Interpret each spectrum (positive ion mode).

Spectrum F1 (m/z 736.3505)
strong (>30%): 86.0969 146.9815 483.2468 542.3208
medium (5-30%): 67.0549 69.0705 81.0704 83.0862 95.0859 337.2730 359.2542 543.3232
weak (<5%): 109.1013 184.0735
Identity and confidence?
Low-mass fragments fit 95.0859 C7H11+, 86.0969 C5H12N+, 83.0862 C6H11+, 81.0704 C6H9+, 69.0705 C5H9+, 67.0549 C5H7+. RT 188 s.

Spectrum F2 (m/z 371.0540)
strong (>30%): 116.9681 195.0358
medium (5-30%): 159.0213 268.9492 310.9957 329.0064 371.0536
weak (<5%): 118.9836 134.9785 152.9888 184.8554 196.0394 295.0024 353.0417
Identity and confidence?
Likely metal adduct ion. RT 188 s.

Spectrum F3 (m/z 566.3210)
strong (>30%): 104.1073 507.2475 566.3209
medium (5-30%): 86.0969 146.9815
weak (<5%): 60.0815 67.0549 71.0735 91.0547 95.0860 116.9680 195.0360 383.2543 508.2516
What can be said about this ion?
A weak lead: LPC 20:4, C28H50NO7P, [M+Na]+. RT 189 s.
Fragment ions: 86.0969: C5H12N+; 104.1073: C5H14NO+; 146.9815: C2H5NaO4P+; 566.3209: C28H50NNaO7P+ precursor

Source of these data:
Mass spectrometer: Q-Exactive MS
Study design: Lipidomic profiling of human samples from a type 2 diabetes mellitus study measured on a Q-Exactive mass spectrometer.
Run type: pooled QC
Project: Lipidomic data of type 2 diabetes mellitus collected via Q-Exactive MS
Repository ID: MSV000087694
